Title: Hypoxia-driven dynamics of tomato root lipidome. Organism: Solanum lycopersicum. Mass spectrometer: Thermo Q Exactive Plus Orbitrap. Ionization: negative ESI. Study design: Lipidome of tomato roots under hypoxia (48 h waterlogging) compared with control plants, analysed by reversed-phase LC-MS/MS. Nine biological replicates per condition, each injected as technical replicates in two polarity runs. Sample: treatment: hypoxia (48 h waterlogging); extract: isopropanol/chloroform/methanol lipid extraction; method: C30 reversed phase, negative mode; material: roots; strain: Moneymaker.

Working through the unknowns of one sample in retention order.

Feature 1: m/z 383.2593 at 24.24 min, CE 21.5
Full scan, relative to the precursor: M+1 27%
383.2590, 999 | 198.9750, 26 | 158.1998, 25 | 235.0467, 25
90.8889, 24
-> Ion formula probably C25H35O3-.

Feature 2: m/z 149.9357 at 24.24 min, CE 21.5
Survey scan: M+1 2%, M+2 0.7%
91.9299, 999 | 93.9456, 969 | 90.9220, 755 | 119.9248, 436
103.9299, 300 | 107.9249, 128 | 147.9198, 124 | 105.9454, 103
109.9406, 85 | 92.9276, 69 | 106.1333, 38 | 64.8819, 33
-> Reads as inorganic or metal-containing ion.

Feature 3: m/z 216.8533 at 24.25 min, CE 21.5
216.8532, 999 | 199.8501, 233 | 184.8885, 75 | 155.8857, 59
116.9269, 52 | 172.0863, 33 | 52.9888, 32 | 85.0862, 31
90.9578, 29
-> Reads as inorganic or metal-containing ion.

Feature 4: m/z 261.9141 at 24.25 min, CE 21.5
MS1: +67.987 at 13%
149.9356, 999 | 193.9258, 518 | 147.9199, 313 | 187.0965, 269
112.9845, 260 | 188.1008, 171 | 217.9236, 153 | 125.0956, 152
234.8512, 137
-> Reads as inorganic or metal-containing ion.

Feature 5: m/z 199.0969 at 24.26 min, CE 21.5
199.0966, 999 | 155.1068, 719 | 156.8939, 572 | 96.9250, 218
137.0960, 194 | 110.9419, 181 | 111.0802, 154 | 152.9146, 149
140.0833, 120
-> Losses from the precursor: CO2 to 155.1068. No formula scored well. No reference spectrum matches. The spectrum may be mixed.

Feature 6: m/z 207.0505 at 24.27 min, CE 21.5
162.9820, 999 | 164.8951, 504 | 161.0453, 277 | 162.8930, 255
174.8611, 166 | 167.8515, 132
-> Reads as inorganic or metal-containing ion. The spectrum may be mixed.

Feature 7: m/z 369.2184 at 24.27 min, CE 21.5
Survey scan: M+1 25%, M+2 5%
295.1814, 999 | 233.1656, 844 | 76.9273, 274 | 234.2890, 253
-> Ion formula probably C22H29N2O3-. A better scan would help confirm this.
Peak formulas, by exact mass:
  233.1656 C14H21N2O-
  295.1814 C19H23N2O-

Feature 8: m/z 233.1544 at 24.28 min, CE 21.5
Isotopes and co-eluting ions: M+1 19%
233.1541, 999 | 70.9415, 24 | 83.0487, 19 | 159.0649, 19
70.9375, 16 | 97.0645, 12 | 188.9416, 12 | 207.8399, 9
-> Reads as inorganic or metal-containing ion. A better scan would help confirm this.

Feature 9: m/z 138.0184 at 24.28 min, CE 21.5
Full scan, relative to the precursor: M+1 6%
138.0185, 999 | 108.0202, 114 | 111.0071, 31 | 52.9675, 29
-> Reads as inorganic or metal-containing ion. A better scan would help confirm this.

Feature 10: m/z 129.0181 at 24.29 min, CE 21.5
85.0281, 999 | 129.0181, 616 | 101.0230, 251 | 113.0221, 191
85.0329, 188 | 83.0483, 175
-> Reads as inorganic or metal-containing ion. A better scan would help confirm this. The spectrum may be mixed.

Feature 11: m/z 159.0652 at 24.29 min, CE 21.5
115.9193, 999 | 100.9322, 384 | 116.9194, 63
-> Reads as inorganic or metal-containing ion. The spectrum may be mixed.

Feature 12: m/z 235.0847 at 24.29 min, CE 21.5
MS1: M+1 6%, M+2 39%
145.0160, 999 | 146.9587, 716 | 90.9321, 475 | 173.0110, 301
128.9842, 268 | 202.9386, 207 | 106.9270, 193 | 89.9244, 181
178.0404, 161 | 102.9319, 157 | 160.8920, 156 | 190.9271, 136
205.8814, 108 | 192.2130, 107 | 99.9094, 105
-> Reads as inorganic or metal-containing ion. A better scan would help confirm this.

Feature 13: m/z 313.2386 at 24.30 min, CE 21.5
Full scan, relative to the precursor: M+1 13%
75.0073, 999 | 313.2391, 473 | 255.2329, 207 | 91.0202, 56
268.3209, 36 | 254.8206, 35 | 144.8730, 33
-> C18H33O4-; most likely C18H34O4 as [M-H]-. No structure assigned. Much of the strong signal is not assigned to this ion.

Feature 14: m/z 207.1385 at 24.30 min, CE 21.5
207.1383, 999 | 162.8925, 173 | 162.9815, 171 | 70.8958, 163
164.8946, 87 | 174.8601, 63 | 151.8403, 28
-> Reads as inorganic or metal-containing ion. The spectrum may be mixed.

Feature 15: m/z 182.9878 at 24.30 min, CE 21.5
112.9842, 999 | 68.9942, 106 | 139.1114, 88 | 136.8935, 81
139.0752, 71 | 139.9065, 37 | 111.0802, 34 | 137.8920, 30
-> Reads as inorganic or metal-containing ion. The spectrum may be mixed.

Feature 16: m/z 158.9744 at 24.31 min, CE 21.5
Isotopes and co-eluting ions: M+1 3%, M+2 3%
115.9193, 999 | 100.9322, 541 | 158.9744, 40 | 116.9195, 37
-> Reads as inorganic or metal-containing ion.

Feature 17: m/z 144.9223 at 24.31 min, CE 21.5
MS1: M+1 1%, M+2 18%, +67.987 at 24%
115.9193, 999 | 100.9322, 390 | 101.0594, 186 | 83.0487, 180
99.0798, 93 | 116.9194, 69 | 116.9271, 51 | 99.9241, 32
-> Reads as inorganic or metal-containing ion.

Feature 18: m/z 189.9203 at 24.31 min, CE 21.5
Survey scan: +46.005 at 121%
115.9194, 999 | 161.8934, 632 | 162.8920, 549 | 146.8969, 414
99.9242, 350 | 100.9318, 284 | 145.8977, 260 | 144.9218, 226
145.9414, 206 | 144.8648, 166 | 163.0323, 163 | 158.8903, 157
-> Reads as inorganic or metal-containing ion.

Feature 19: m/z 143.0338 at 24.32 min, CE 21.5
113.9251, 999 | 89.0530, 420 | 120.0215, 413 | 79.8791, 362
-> Reads as inorganic or metal-containing ion. A better scan would help confirm this. The spectrum may be mixed.

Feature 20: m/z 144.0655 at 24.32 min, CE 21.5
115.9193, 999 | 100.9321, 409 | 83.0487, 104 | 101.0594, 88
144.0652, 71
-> Reads as inorganic or metal-containing ion.

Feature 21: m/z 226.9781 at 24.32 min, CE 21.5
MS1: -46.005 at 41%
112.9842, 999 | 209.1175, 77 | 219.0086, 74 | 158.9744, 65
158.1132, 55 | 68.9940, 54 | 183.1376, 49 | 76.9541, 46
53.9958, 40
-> Reads as inorganic or metal-containing ion. A better scan would help confirm this.

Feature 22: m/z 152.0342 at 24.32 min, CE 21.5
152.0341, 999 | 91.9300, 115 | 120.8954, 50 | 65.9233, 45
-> Reads as inorganic or metal-containing ion. A better scan would help confirm this.

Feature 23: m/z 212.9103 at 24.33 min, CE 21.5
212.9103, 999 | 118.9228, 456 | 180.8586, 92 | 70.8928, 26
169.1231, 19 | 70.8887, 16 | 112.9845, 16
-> Reads as inorganic or metal-containing ion.

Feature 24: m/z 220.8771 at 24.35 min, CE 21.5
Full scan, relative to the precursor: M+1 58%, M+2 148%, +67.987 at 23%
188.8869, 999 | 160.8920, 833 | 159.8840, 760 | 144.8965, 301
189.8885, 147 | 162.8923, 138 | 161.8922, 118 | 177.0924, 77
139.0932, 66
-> Reads as inorganic or metal-containing ion.

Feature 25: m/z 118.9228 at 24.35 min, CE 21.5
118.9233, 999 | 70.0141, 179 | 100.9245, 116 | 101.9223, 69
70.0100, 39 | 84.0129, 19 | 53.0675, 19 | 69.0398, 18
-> Reads as inorganic or metal-containing ion. A better scan would help confirm this. The spectrum may be mixed.
